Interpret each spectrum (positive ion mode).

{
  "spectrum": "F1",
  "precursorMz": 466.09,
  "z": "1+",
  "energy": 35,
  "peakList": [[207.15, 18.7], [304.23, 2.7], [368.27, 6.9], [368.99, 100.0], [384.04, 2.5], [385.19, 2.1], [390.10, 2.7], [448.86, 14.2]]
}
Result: Reads as inorganic or metal-containing ion. A better scan would help confirm this. RT 1032 s.

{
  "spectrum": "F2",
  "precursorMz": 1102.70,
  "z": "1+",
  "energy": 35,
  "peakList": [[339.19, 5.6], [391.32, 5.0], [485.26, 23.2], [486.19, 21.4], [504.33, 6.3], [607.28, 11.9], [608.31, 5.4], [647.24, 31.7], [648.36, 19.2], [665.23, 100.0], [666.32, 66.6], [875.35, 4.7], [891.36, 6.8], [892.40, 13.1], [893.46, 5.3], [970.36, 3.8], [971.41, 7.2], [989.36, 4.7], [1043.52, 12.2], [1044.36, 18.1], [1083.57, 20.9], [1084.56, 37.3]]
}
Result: Tentatively Aureobasidin A, CCC(C)C1NC(=O)C2CCCN2C(=O)C(Cc2ccccc2)N(C)C(=O)C(Cc2ccccc2)NC(=O)C(C(C)C)N(C)C(=O)C(C(C)CC)OC(=O)C(C(C)(C)O)N(C)C(=O)C(CC(C)C)NC(=O)C(C(C)C)N(C)C1=O or a related isomer (C60H92N8O11, [M+H]+). The selected precursor is its M+1 isotope peak. RT 3421 s.

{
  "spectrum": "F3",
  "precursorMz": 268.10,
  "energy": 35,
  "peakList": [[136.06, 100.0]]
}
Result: Tentative composition C10H14N5O4+. RT 741 s.
Ranked candidates for C10H13N5O4 [M+H]+: Adenosine, Nc1ncnc2c1ncn2C1OC(CO)C(O)C1O, p=0.34 | not listed, p=0.66

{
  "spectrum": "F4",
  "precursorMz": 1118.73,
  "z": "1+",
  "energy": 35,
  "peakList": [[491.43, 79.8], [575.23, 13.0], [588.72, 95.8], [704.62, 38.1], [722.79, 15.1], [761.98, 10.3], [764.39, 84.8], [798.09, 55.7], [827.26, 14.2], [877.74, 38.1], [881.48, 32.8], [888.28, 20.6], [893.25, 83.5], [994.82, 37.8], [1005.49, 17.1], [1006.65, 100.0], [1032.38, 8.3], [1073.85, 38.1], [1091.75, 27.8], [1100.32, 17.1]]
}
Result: Tentative composition C60H96N9O11+. Another ion of the same compound would help confirm this. RT 2486 s.

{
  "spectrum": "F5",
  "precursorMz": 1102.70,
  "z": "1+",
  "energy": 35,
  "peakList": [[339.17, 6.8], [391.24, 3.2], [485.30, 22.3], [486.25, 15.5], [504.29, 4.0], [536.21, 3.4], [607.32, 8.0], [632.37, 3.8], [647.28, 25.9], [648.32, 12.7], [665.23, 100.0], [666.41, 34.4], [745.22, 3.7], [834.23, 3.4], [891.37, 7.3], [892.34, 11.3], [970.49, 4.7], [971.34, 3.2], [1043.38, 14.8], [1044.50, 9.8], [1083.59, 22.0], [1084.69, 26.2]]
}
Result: Tentatively Aureobasidin A, CCC(C)C1NC(=O)C2CCCN2C(=O)C(Cc2ccccc2)N(C)C(=O)C(Cc2ccccc2)NC(=O)C(C(C)C)N(C)C(=O)C(C(C)CC)OC(=O)C(C(C)(C)O)N(C)C(=O)C(CC(C)C)NC(=O)C(C(C)C)N(C)C1=O or a related isomer (C60H92N8O11, [M+H]+). The selected precursor is its M+1 isotope peak. RT 3305 s.

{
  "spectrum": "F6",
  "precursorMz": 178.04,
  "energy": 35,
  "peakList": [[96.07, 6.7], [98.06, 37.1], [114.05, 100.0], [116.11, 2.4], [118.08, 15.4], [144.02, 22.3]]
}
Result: Composition C6H12NOS2+; not identified further. A better scan would help confirm this. RT 1479 s.

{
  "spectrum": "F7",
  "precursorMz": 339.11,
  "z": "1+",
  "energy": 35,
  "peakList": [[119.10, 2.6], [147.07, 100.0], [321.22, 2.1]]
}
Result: Reads as siloxane background ion. RT 1215 s.

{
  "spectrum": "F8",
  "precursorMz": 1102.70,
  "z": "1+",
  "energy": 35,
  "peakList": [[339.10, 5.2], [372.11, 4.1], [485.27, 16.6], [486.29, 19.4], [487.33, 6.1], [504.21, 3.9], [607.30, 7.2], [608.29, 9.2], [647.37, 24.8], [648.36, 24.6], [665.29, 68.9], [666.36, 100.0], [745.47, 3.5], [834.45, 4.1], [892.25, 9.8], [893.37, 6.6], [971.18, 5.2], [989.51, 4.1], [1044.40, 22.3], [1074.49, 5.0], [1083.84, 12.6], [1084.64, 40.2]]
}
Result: Tentatively Aureobasidin A, CCC(C)C1NC(=O)C2CCCN2C(=O)C(Cc2ccccc2)N(C)C(=O)C(Cc2ccccc2)NC(=O)C(C(C)C)N(C)C(=O)C(C(C)CC)OC(=O)C(C(C)(C)O)N(C)C(=O)C(CC(C)C)NC(=O)C(C(C)C)N(C)C1=O or a related isomer (C60H92N8O11, [M+H]+). Likely class: Peptidomimetics. The selected precursor is its M+1 isotope peak. RT 2951 s.

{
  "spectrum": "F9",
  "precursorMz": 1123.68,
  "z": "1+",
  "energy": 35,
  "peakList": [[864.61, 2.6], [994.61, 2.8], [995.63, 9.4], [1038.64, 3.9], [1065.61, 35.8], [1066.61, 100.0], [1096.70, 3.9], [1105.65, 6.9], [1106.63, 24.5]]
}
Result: Tentatively Aureobasidin A, CCC(C)C1NC(=O)C2CCCN2C(=O)C(Cc2ccccc2)N(C)C(=O)C(Cc2ccccc2)NC(=O)C(C(C)C)N(C)C(=O)C(C(C)CC)OC(=O)C(C(C)(C)O)N(C)C(=O)C(CC(C)C)NC(=O)C(C(C)C)N(C)C1=O or a related isomer (C60H92N8O11, [M+Na]+). RT 1508 s.
Ranked candidates for C60H92N8O11 [M+Na]+: Aureobasidin A, CCC(C)C1NC(=O)C2CCCN2C(=O)C(Cc2ccccc2)N(C)C(=O)C(Cc2ccccc2)NC(=O)C(C(C)C)N(C)C(=O)C(C(C)CC)OC(=O)C(C(C)(C)O)N(C)C(=O)C(CC(C)C)NC(=O)C(C(C)C)N(C)C1=O, p=0.40 | not listed, p=0.60

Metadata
Species named by the depositors: Brassica oleracea var. capitata
Acquired on: LTQ-FT (Thermo Fisher Scientific)
Sample metadata: tissue: leaf; cultivar: Teruyoshi; organism: Brassica oleracea var. capitata
Project: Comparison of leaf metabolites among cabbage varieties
